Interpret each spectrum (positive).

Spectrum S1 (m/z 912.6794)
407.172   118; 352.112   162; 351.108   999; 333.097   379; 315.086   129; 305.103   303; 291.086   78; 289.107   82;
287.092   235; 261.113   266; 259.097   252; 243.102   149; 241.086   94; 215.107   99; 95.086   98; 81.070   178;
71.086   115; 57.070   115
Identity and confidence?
By mass alone: 95.086 C7H11+, 81.070 C6H9+, 71.086 C5H11+, 57.070 C4H9+. Formula: undetermined. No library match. RT 7.3 min.

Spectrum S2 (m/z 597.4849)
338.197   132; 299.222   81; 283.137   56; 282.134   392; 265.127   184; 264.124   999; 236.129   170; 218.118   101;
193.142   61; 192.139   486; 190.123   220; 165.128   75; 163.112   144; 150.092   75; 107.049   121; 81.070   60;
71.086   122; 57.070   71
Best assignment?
Ion formula probably C37H66NaO4+. Another ion of the same compound would help confirm this. Some main peaks are unassigned, so the spectrum may be mixed. RT 7.4 min.

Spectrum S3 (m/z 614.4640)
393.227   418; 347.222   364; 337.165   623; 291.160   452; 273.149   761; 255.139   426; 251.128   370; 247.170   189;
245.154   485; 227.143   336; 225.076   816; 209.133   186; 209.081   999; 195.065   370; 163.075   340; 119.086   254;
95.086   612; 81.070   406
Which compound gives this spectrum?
By mass alone: 119.086 C9H11+, 95.086 C7H11+, 81.070 C6H9+. Formula: undetermined. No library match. RT 7.4 min.

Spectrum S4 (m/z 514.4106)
256.126   34; 255.123   174 [C13H19O5+]; 199.060   168 [C9H11O5+]; 182.053   117; 181.050   999 [C9H9O4+]; 155.070   37; 153.055   93 [C8H9O3+]; 137.060   102 [C8H9O2+];
110.068   68; 109.065   644 [C7H9O+]; 81.070   42 [C6H9+]; 71.086   97 [C5H11+]; 57.070   92 [C4H9+]
Identity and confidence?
Ion formula probably C29H56NO6+. Another ion of the same compound would help confirm this. Confidence 0.58. RT 7.4 min.

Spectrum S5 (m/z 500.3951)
470.918   58; 458.835   60; 447.127   59; 441.493   62; 264.988   60; 243.124   147 [C12H19O5+]; 241.846   58; 241.108   93 [C12H17O5+];
193.223   65; 187.060   124 [C8H11O5+]; 185.045   76 [C8H9O5+]; 169.050   705 [C8H9O4+]; 167.034   999 [C8H7O4+]; 141.055   67 [C7H9O3+]; 125.024   192 [C6H5O3+]; 82.041   61;
71.086   233 [C5H11+]; 57.070   126 [C4H9+]
Identity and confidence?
Ion formula probably C28H54NO6+. This scan alone may not settle the call. Confidence 0.62. RT 7.4 min.

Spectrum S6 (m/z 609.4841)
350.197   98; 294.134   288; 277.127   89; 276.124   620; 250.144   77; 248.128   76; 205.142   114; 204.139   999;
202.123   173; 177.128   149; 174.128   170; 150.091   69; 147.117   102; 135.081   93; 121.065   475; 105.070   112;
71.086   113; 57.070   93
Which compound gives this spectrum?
By mass alone: 174.128 C12H16N+, 150.091 C9H12NO+, 147.117 C11H15+, 135.081 C9H11O+, 121.065 C8H9O+, 105.070 C8H9+, 71.086 C5H11+, 57.070 C4H9+. Formula: undetermined. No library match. RT 7.4 min.

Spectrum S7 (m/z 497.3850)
255.123   62 [C13H19O5+]; 199.060   130 [C9H11O5+]; 182.053   85; 181.050   999 [C9H9O4+]; 155.071   57 [C8H11O3+]; 153.055   114 [C8H9O3+]; 137.060   101 [C8H9O2+]; 110.068   72;
109.065   942 [C7H9O+]; 97.065   33; 89.060   38; 81.070   74 [C6H9+]; 79.054   62 [C6H7+]; 71.086   122 [C5H11+]; 57.070   124 [C4H9+]
What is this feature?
Ion formula probably C29H53O6+. Confidence 0.62. RT 7.4 min.
Structure candidates for C29H52O6 [M+H]+, most likely first: 2,3-bis(decoxycarbonyl)cyclohexane-1-carboxylic acid, CCCCCCCCCCOC(=O)C1CCCC(C(=O)O)C1C(=O)OCCCCCCCCCC 0.04 | CC(C)CCCCCCCOC(=O)C1CCCC(C(=O)O)C1C(=O)OCCCCCCCC(C)C 0.04 | 2,6-bis(decoxycarbonyl)cyclohexane-1-carboxylic acid, CCCCCCCCCCOC(=O)C1CCCC(C(=O)OCCCCCCCCCC)C1C(=O)O 0.04 | CC(C)CCCCCCCOC(=O)C1CCC(C(=O)O)CC1C(=O)OCCCCCCCC(C)C 0.04 | something else 0.84

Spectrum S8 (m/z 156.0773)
156.077   59 [precursor]; 140.078   35; 139.074   742 [C6H9N3O+•]; 138.103   52; 138.066   250 [C6H8N3O+]; 114.103   51; 114.066   54 [C4H8N3O+]; 112.087   34;
111.092   52; 110.072   277 [C5H8N3+]; 99.055   33; 99.051   58; 98.048   999; 97.076   53 [C5H9N2+]; 87.055   34; 81.045   33;
72.081   66 [C4H10N+]; 69.045   111 [C3H5N2+]
Best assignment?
Ion C6H10N3O2+, likely [M+H]+ of C6H9N3O2; structure open. Confidence 0.89. RT 7.4 min.

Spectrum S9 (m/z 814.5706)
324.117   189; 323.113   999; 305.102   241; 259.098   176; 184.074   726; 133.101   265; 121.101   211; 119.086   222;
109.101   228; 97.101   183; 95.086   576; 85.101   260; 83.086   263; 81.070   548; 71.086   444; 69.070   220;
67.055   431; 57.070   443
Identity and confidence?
By mass alone: 133.101 C10H13+, 121.101 C9H13+, 119.086 C9H11+, 109.101 C8H13+, 97.101 C7H13+, 95.086 C7H11+, 85.101 C6H13+, 83.086 C6H11+, 81.070 C6H9+, 71.086 C5H11+, 69.070 C5H9+, 67.055 C5H7+, 57.070 C4H9+. Formula: undetermined. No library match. RT 7.4 min.

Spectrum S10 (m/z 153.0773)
138.067   72; 136.087   274; 122.071   80; 112.087   462; 112.051   999 [C4H6N3O+]; 111.092   140; 111.079   168; 111.067   438 [C4H7N4+];
110.072   239 [C5H8N3+]; 95.061   165 [C5H7N2+]; 95.024   76 [C4H3N2O+]; 85.040   346 [C3H5N2O+]; 72.045   268 [C3H6NO+]; 71.061   68 [C3H7N2+]; 71.024   58 [C2H3N2O+]; 70.066   75 [C4H8N+];
70.040   313; 59.061   66 [C2H7N2+]
Identity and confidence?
Ion formula probably C6H9N4O+. Confidence 0.85. RT 7.5 min.

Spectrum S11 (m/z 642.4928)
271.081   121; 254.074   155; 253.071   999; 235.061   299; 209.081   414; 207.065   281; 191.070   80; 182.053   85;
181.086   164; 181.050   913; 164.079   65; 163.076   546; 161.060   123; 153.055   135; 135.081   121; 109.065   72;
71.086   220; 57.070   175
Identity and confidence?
By mass alone: 153.055 C8H9O3+, 135.081 C9H11O+, 109.065 C7H9O+, 71.086 C5H11+, 57.070 C4H9+. Formula: undetermined. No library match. RT 7.5 min.

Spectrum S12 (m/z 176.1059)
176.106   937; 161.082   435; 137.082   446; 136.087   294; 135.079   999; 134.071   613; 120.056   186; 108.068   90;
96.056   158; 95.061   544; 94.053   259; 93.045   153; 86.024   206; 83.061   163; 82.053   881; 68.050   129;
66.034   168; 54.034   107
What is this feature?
By mass alone: 161.082 C8H9N4+, 137.082 C6H9N4+, 136.087 C7H10N3+, 134.071 C7H8N3+, 120.056 C6H6N3+, 68.050 C4H6N+, 66.034 C4H4N+, 54.034 C3H4N+. Formula: undetermined. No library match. RT 7.5 min.

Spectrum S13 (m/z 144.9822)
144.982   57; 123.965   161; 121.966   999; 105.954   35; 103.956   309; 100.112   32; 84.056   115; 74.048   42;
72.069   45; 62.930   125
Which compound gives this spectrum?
Reads as inorganic or metal-containing ion. Confidence 0.80. RT 7.5 min.

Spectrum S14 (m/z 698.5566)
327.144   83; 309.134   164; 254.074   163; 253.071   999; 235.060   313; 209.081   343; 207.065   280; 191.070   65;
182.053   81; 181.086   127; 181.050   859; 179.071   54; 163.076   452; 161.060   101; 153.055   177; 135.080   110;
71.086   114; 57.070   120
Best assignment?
By mass alone: 153.055 C8H9O3+, 135.080 C9H11O+, 71.086 C5H11+, 57.070 C4H9+. Formula: undetermined. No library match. RT 7.6 min.

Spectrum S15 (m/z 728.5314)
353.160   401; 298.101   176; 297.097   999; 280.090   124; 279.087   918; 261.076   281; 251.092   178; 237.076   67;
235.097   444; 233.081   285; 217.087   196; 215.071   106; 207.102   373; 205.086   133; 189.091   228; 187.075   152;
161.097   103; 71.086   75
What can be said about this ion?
By mass alone: 71.086 C5H11+. Formula: undetermined. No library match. RT 7.6 min.

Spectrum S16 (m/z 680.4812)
551.327   299 [C34H48O4P+]; 496.270   176; 495.267   728 [C30H40O4P+]; 493.427   289; 440.207   160; 439.203   621 [C26H32O4P+]; 411.348   251; 383.316   594;
383.141   451 [C22H24O4P+]; 327.080   218; 155.143   193 [C10H19O+]; 95.086   555 [C7H11+]; 85.101   163 [C6H13+]; 83.086   155 [C6H11+]; 81.070   458 [C6H9+]; 71.086   453 [C5H11+];
69.070   159 [C5H9+]; 57.070   999 [C4H9+]
Which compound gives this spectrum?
Tentatively Tris(2,4-di-tert-butylphenyl)phosphate, CC(C)(C)c1ccc(OP(=O)(Oc2ccc(C(C)(C)C)cc2C(C)(C)C)Oc2ccc(C(C)(C)C)cc2C(C)(C)C)c(C(C)(C)C)c1 (C42H63O4P, [M+NH4]+). Class: Organic phosphoric acids and derivatives. Confidence 0.58. RT 7.7 min.
Structure candidates for C42H63O4P [M+NH4]+, most likely first: Tris(2,4-di-tert-butylphenyl)phosphate, CC(C)(C)c1ccc(OP(=O)(Oc2ccc(C(C)(C)C)cc2C(C)(C)C)Oc2ccc(C(C)(C)C)cc2C(C)(C)C)c(C(C)(C)C)c1 0.58 | tris(3,5-ditert-butylphenyl) phosphate, CC(C)(C)c1cc(OP(=O)(Oc2cc(C(C)(C)C)cc(C(C)(C)C)c2)Oc2cc(C(C)(C)C)cc(C(C)(C)C)c2)cc(C(C)(C)C)c1 0.06 | something else 0.36

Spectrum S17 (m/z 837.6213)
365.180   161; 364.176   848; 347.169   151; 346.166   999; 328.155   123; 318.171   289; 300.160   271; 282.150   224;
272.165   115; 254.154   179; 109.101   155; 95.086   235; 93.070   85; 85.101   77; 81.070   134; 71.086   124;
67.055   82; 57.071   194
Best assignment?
By mass alone: 109.101 C8H13+, 95.086 C7H11+, 93.070 C7H9+, 85.101 C6H13+, 81.070 C6H9+, 71.086 C5H11+, 67.055 C5H7+, 57.071 C4H9+. Formula: undetermined. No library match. RT 7.7 min.

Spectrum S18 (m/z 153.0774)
138.066   82; 136.087   207; 113.054   50; 112.087   304; 112.051   999 [C4H6N3O+]; 111.092   62; 111.079   120; 111.067   441 [C4H7N4+];
110.071   136 [C5H8N3+]; 95.061   91 [C5H7N2+]; 95.024   78 [C4H3N2O+]; 85.040   317 [C3H5N2O+]; 83.061   41 [C4H7N2+]; 72.045   201 [C3H6NO+]; 71.024   63 [C2H3N2O+]; 70.040   296;
59.061   63 [C2H7N2+]; 53.998   59 [C2NO+]
What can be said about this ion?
Ion formula probably C6H9N4O+. Confidence 0.85. RT 7.8 min.

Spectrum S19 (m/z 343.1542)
338.804   60; 326.179   60; 271.830   50; 200.787   51; 200.111   51; 164.079   86; 163.076   999 [C10H11O2+]; 106.037   73;
105.034   713 [C7H5O+]; 91.890   110
Which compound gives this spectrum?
Ion formula probably C20H23O5+. Another ion of the same compound would help confirm this. Confidence 0.77. RT 7.8 min.

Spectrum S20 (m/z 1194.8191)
259.170   31; 220.178   107; 219.175   999 [C15H23O+]; 205.123   77 [C13H17O2+]; 163.112   283 [C11H15O+]; 149.060   75 [C9H9O2+]; 107.049   116 [C7H7O+]; 83.049   72 [C5H7O+]
Annotation?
Tentatively Antioxidant 1010, CC(C)(C)c1cc(CCC(=O)OCC(COC(=O)CCc2cc(C(C)(C)C)c(O)c(C(C)(C)C)c2)(COC(=O)CCc2cc(C(C)(C)C)c(O)c(C(C)(C)C)c2)COC(=O)CCc2cc(C(C)(C)C)c(O)c(C(C)(C)C)c2)cc(C(C)(C)C)c1O or a related isomer (C73H108O12, [M+NH4]+). Confidence 0.67. RT 7.8 min.
Structure candidates for C73H108O12 [M+NH4]+, most likely first: Antioxidant 1010, CC(C)(C)c1cc(CCC(=O)OCC(COC(=O)CCc2cc(C(C)(C)C)c(O)c(C(C)(C)C)c2)(COC(=O)CCc2cc(C(C)(C)C)c(O)c(C(C)(C)C)c2)COC(=O)CCc2cc(C(C)(C)C)c(O)c(C(C)(C)C)c2)cc(C(C)(C)C)c1O 0.45 | something else 0.55

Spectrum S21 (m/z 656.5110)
467.411   75 [C29H55O4+]; 439.379   78 [C27H51O4+]; 411.347   76 [C25H47O4+]; 243.087   107 [C11H15O6+]; 226.080   117; 225.076   999 [C11H13O5+]; 207.066   245 [C11H11O4+]; 197.081   64 [C10H13O4+];
189.055   73 [C11H9O3+]; 179.071   135 [C10H11O3+]; 161.060   128 [C10H9O2+]; 133.065   70 [C9H9O+]; 109.101   68 [C8H13+]; 95.086   157 [C7H11+]; 85.101   59 [C6H13+]; 81.070   72 [C6H9+];
71.086   168 [C5H11+]; 57.070   152 [C4H9+]
Which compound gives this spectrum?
Tentatively 2,4,5-tris(nonoxycarbonyl)cyclohexane-1-carboxylic acid, CCCCCCCCCOC(=O)C1CC(C(=O)OCCCCCCCCC)C(C(=O)OCCCCCCCCC)CC1C(=O)O or a related isomer (C37H66O8, [M+NH4]+). Class: Carboxylic acids and derivatives. Confidence 0.52. RT 7.9 min.

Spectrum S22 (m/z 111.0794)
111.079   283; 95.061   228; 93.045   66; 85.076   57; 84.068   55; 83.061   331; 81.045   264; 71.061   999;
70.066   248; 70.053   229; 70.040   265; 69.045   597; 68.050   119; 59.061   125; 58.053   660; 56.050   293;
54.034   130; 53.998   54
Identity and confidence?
By mass alone: 95.061 C5H7N2+, 83.061 C4H7N2+, 81.045 C4H5N2+, 71.061 C3H7N2+, 70.066 C4H8N+, 70.040 C2H4N3+, 69.045 C3H5N2+, 68.050 C4H6N+, 56.050 C3H6N+, 54.034 C3H4N+. Possible markers: 70.066 (proline immonium). Formula: undetermined. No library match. RT 7.9 min.

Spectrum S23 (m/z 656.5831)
467.410   122 [C29H55O4+]; 439.379   167 [C27H51O4+]; 411.347   189 [C25H47O4+]; 383.316   182 [C23H43O4+]; 337.201   103; 225.076   999; 207.065   295; 179.070   106 [C10H11O3+];
161.060   101 [C10H9O2+]; 133.065   81 [C9H9O+]; 109.101   176 [C8H13+]; 95.086   432 [C7H11+]; 85.101   200 [C6H13+]; 83.086   82 [C6H11+]; 81.070   263 [C6H9+]; 71.086   425 [C5H11+];
67.055   111 [C5H7+]; 57.070   501 [C4H9+]
Annotation?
Composition C39H78NO6+; not identified further. Class: Glycerolipids. Confidence 1.00. RT 7.9 min.

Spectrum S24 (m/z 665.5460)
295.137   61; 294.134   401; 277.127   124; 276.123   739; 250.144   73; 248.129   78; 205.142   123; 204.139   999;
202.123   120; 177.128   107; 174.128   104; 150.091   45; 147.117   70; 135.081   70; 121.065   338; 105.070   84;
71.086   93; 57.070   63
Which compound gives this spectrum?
By mass alone: 174.128 C12H16N+, 147.117 C11H15+, 135.081 C9H11O+, 121.065 C8H9O+, 105.070 C8H9+, 71.086 C5H11+, 57.070 C4H9+. Formula: undetermined. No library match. RT 8.0 min.

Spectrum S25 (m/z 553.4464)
337.275   69 [C21H37O3+]; 257.212   66 [C15H29O3+]; 199.060   142 [C9H11O5+]; 182.053   72; 181.050   999 [C9H9O4+]; 153.055   102 [C8H9O3+]; 137.060   62 [C8H9O2+]; 110.068   52;
109.101   33; 109.065   657 [C7H9O+]; 91.890   46; 81.070   54 [C6H9+]; 79.055   83 [C6H7+]; 71.086   172 [C5H11+]; 57.070   142 [C4H9+]
Best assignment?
Ion C33H61O6+, likely [M+H]+ of C33H60O6; structure open. Confidence 0.72. RT 8.0 min.
Structure candidates for C33H60O6 [M+H]+, most likely first: tris(2-ethylhexyl) cyclohexane-1,2,4-tricarboxylate, CCCCC(CC)COC(=O)C1CCC(C(=O)OCC(CC)CCCC)C(C(=O)OCC(CC)CCCC)C1 0.07 | trioctyl cyclohexane-1,2,4-tricarboxylate, CCCCCCCCOC(=O)C1CCC(C(=O)OCCCCCCCC)C(C(=O)OCCCCCCCC)C1 0.04 | tris(2-ethylhexyl) cyclohexane-1,2,3-tricarboxylate, CCCCC(CC)COC(=O)C1CCCC(C(=O)OCC(CC)CCCC)C1C(=O)OCC(CC)CCCC 0.04 | tris(6-methylheptyl) cyclohexane-1,3,5-tricarboxylate, CC(C)CCCCCOC(=O)C1CC(C(=O)OCCCCCC(C)C)CC(C(=O)OCCCCCC(C)C)C1 0.04 | something else 0.81

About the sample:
Organism: Mus musculus
MS platform: Q Exactive
Preparation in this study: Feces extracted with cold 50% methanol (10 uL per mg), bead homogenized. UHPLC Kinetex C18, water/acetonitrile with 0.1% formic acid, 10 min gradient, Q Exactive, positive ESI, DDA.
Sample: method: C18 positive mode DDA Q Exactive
Title: Maternal Infant Mouse Antibiotics
Repository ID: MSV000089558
